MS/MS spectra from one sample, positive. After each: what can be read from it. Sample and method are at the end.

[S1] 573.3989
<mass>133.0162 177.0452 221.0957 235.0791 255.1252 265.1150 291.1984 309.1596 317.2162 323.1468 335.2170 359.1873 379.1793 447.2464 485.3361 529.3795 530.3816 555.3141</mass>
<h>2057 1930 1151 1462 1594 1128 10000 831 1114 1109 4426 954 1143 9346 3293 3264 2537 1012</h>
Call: Ion formula probably C31H57O9+. A better scan would help confirm this. Much of the strong signal is not assigned to this ion. RT 14.8 min.

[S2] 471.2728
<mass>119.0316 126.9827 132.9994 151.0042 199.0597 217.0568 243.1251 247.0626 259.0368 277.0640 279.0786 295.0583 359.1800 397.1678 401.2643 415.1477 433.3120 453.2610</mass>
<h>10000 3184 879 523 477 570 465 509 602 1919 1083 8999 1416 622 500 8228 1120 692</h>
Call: Ion formula probably C28H39O6+. A better scan would help confirm this. Much of the strong signal is not assigned to this ion. RT 14.8 min.

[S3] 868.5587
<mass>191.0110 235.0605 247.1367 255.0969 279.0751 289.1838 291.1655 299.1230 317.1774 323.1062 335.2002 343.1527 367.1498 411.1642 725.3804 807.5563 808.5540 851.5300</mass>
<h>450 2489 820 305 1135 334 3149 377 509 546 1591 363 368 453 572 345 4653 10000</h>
<ion>"" "C12H11O5+" "" "" "" "" "" "" "" "C23H15O2+" "C23H27O2+" "" "" "C20H27O9+" "" "" "" "C43H79O16+ loss of NH3"</ion>
Call: Ion formula C43H82NO16+; adduct and structure open. A better scan would help confirm this. Estimated probability 0.92. RT 14.8 min.

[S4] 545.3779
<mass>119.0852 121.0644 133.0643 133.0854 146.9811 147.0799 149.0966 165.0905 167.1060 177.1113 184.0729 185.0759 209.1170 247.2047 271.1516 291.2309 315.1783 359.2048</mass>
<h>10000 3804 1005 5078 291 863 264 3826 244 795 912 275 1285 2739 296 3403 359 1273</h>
<ion>"C9H11+" "C8H9O+" "C9H9O+" "" "" "C10H11O+" "" "C10H13O2+" "" "" "" "" "C12H17O3+" "C17H27O+" "" "C19H31O2+" "" "C18H31O7+"</ion>
Call: Ion C28H53N2O8+, likely [M+NH4]+ of C28H49NO8; structure open. Estimated probability 0.89. RT 14.9 min.
Possible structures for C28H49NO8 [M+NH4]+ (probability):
CCCCCCCCCc1ccc(OCCOCCOCCOCCOCCOCCOC(N)=O)cc1 (in silico) (0.16)
something else (0.84)

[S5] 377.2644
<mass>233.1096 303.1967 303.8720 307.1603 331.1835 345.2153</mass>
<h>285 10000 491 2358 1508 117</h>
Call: Ion formula probably C21H38NaO4+. A better scan would help confirm this. Much of the strong signal is not assigned to this ion. RT 14.9 min.

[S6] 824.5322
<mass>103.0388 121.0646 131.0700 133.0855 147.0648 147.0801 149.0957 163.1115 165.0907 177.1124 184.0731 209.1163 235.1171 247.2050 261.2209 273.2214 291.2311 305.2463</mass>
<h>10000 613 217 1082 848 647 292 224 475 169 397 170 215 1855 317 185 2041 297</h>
<ion>"C4H7O3+" "C8H9O+" "" "C6H13O3+" "C6H11O4+" "C10H11O+" "" "" "C10H13O2+" "" "" "" "" "C17H27O+" "" "" "C19H31O2+" ""</ion>
Call: [M+NH4]+ of C41H74O15; best candidate, uncertain: CCCCCCCCCc1ccc(OCCOCCOCCOCCOCCOCCOCCOCCOCCOCCOCCOCCOCC(=O)O)cc1. Estimated probability 0.67. RT 15.0 min.
Possible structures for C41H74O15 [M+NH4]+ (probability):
CCCCCCCCCc1ccc(OCCOCCOCCOCCOCCOCCOCCOCCOCCOCCOCCOCCOCC(=O)O)cc1 (0.67)
CCC(C)CCC(CC)c1ccc(OCCOCCOCCOCCOCCOCCOCCOCCOCCOCCOCCOCCOCC(=O)O)cc1 (0.07)
something else (0.26)

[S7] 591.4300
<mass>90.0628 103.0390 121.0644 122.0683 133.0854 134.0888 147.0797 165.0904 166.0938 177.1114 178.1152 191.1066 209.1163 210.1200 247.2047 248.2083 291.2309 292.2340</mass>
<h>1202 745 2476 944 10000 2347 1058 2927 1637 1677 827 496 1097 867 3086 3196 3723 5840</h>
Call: By mass alone: 103.0390 C4H7O3+. Candidate ion formulas, none certain: C29H59N4O8+ (87% of fragment height). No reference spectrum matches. RT 15.0 min.

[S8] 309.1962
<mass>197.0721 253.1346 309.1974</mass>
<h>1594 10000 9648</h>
<ion>"C10H14O2P+" "C14H22O2P+ loss of C4H8" "C18H30O2P+ precursor"</ion>
Call: Ion C18H30O2P+, likely [M+H]+ of C18H29O2P; structure open. Class: Benzene and substituted derivatives. Estimated probability 0.72. RT 15.0 min.
Possible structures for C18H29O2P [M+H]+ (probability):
CC1(c2ccccc2P(C(C)(C)C)C(C)(C)C)OCCO1 (0.39)
something else (0.61)

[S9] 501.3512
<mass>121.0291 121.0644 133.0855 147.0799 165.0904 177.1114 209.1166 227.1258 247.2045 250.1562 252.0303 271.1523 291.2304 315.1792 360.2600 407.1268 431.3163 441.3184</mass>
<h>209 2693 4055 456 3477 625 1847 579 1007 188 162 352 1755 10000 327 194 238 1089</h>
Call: Candidate ion formulas, none certain: C26H49N2O7+ (87% of fragment height). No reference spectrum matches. RT 15.1 min.

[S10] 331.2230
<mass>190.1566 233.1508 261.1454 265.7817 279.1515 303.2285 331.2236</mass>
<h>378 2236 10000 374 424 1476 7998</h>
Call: Mass differences fit CO to 303.2285. Candidate ion formulas, none certain: C19H32NaO3+ (84% of fragment height). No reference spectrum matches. RT 15.2 min.

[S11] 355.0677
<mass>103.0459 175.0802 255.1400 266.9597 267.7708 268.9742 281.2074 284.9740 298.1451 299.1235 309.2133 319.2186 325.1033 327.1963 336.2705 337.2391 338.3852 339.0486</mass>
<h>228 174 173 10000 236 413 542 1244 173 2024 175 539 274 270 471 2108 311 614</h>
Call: Reads as siloxane background ion. A better scan would help confirm this. Estimated probability 0.93. RT 15.3 min.

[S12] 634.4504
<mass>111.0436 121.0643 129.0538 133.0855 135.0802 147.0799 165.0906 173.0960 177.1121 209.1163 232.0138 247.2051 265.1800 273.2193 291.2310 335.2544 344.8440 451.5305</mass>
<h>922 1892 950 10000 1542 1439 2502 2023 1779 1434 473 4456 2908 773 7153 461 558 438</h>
<ion>"C6H7O2+" "C8H9O+" "C6H9O3+" "C6H13O3+" "C9H11O+" "C10H11O+" "C10H13O2+" "C12H13O+" "C8H17O4+" "C12H17O3+" "" "C17H27O+" "C16H25O3+" "C19H29O+" "C19H31O2+" "" "" ""</ion>
Call: [M+NH4]+ of C33H60O10; best candidate, uncertain: Nonoxynol-9, CCCCCCCCCc1ccc(OCCOCCOCCOCCOCCOCCOCCOCCOCCO)cc1. Estimated probability 0.64. RT 15.4 min.
Possible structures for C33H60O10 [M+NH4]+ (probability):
Nonoxynol-9, CCCCCCCCCc1ccc(OCCOCCOCCOCCOCCOCCOCCOCCOCCO)cc1 (0.64)
CCC(C)CC(C)(CC)c1ccc(OCCOCCOCCOCCOCCOCCOCCOCCOCCO)cc1 (0.06)
CCC(C)CCC(CC)c1ccc(OCCOCCOCCOCCOCCOCCOCCOCCOCCO)cc1 (0.05)
CCCCCCC(C)(C)c1ccc(OCCOCCOCCOCCOCCOCCOCCOCCOCCO)cc1 (0.04)
something else (0.21)

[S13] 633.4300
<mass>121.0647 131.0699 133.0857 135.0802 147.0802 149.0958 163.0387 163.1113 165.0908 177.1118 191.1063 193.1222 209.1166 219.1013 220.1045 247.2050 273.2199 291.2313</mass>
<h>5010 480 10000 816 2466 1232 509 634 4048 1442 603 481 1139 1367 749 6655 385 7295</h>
<ion>"C8H9O+" "C6H11O3+" "C6H13O3+" "C9H11O+" "C10H11O+" "C10H13O+" "C9H7O3+" "C11H15O+" "C10H13O2+" "C8H17O4+" "C12H15O2+" "C12H17O2+" "C12H17O3+" "C13H15O3+" "" "C17H27O+" "" "C19H31O2+"</ion>
Call: Ion formula probably C32H61N2O10+. Estimated probability 0.57. RT 15.5 min.
Possible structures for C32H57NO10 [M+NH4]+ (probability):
CCCCCCCCCc1ccc(OCCOCCOCCOCCOCCOCCOCCOCCOC(N)=O)cc1 (in silico) (0.18)
something else (0.82)

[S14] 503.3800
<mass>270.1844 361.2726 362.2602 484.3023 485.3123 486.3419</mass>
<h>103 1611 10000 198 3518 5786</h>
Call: Ion formula probably C30H51N2O4+. A better scan would help confirm this. Much of the strong signal is not assigned to this ion. RT 15.6 min.

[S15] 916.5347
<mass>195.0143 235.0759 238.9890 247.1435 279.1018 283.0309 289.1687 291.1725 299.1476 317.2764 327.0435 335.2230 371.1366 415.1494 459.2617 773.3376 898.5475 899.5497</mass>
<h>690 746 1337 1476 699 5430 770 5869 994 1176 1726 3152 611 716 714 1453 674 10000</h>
<ion>"" "C16H11O2+" "C5H5NO10+•" "" "C18H15O3+" "C11H9NO8+•" "" "C21H23O+" "C15H23O6+" "" "" "C23H29NO+•" "" "C33H19+" "" "" "" ""</ion>
Call: Ion formula probably C50H78NO14+. Estimated probability 0.56. RT 15.6 min.

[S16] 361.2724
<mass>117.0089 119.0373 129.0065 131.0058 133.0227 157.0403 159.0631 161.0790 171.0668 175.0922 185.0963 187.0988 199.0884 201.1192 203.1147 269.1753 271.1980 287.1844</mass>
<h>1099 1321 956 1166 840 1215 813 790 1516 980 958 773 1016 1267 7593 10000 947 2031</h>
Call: Ion formula C23H37O3+; adduct and structure open. A better scan would help confirm this. Much of the strong signal is not assigned to this ion. RT 15.7 min.

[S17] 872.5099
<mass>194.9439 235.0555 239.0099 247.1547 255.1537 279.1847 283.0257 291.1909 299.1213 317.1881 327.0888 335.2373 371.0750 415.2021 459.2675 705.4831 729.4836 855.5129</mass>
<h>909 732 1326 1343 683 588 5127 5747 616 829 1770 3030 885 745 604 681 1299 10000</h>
<ion>"" "" "" "C12H23O5+" "" "" "" "" "" "C23H25O+" "C21H13NO3+•" "C24H31O+" "C19H15O8+" "" "C34H35O+" "" "" "C48H73NO12+•"</ion>
Call: Ion formula probably C48H74NO13+. Estimated probability 0.58. RT 15.7 min.

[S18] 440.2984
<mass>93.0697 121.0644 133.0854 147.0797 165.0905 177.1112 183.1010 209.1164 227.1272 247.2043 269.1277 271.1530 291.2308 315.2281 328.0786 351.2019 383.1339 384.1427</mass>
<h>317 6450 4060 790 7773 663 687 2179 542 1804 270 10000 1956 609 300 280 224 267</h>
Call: Candidate ion formulas, none certain: C24H42NO6+ (86% of fragment height). If C24H42NO6+: main product ions: 291.2308 C19H31O2+, 271.1530 C14H23O5+, 247.2043 C17H27O+, 227.1272 C12H19O4+, 209.1164 C12H17O3+, 183.1010 C10H15O3+, 165.0905 C10H13O2+, 147.0797 C10H11O+, 121.0644 C8H9O+. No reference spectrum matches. RT 15.7 min.

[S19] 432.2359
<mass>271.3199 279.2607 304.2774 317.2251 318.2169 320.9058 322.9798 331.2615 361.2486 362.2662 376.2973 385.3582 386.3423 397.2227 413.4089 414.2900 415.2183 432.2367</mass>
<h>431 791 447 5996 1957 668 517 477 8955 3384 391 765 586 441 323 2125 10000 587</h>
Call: Ion formula probably C24H34NO6+. A better scan would help confirm this. Much of the strong signal is not assigned to this ion. RT 15.8 min.

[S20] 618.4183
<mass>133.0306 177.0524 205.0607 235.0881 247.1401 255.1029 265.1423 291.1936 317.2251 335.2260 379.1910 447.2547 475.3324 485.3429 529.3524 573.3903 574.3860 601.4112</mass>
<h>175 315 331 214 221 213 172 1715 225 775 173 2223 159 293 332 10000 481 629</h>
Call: Ion formula probably C32H60NO10+. A better scan would help confirm this. RT 15.8 min.

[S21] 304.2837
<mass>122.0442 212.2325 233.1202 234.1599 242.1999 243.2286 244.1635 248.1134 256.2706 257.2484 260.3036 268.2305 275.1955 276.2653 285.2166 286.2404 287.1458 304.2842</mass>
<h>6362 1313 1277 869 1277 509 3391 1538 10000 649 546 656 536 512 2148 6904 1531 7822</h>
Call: Ion formula C17H38NO3+; adduct and structure open. A better scan would help confirm this. Much of the strong signal is not assigned to this ion. RT 15.8 min.

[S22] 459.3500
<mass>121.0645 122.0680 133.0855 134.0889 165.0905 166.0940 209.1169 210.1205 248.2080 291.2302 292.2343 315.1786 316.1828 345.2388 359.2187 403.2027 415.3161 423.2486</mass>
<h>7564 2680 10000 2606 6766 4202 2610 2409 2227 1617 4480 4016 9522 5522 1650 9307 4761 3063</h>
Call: No formula scored well. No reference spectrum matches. RT 15.9 min.

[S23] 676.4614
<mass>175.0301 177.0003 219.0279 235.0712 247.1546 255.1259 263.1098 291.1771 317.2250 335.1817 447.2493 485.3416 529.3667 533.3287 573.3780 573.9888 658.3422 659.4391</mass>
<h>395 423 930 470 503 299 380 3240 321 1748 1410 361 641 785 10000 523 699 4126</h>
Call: Ion formula C35H66NO11+; adduct and structure open. A better scan would help confirm this. RT 15.9 min.

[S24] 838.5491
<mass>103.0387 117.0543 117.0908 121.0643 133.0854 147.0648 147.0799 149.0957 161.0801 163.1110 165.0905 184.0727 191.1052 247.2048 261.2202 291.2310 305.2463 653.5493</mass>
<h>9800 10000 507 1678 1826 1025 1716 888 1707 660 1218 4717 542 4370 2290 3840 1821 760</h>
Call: By mass alone: 117.0908 C6H13O2+, 117.0543 C5H9O3+, 103.0387 C4H7O3+. No formula scored well. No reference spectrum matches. RT 15.9 min.

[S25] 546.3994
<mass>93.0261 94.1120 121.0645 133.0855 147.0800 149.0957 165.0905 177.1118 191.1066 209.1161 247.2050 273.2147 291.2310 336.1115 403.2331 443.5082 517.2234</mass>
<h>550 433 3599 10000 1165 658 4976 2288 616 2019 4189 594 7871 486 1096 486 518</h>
<ion>"" "" "C8H9O+" "" "C10H11O+" "C10H13O+" "C10H13O2+" "" "C12H15O2+" "C12H17O3+" "C17H27O+" "" "C19H31O2+" "" "C20H35O8+" "" ""</ion>
Call: Tentatively CCCCCCCCCc1ccc(OCCOCCOCCOCCOCCOCCOCCO)cc1 or a related isomer (C29H52O8, [M+NH4]+). Estimated probability 0.51. RT 15.9 min.
Possible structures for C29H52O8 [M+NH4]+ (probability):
CCCCCCCCCc1ccc(OCCOCCOCCOCCOCCOCCOCCO)cc1 (0.17)
CCCCCCC(C)(C)c1ccc(OCCOCCOCCOCCOCCOCCOCCO)cc1 (0.17)
something else (0.66)

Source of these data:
Sample origin: Homo sapiens
Mass spectrometer: LTQ Orbitrap Velos
Preparation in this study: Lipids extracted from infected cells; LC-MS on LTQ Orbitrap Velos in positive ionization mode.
Dose: MOI 5
Treatment: icSARS-CoV infection
Method: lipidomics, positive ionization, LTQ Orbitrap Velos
Strain: 2B4
Time: 60 h post-infection
Material: cells
Data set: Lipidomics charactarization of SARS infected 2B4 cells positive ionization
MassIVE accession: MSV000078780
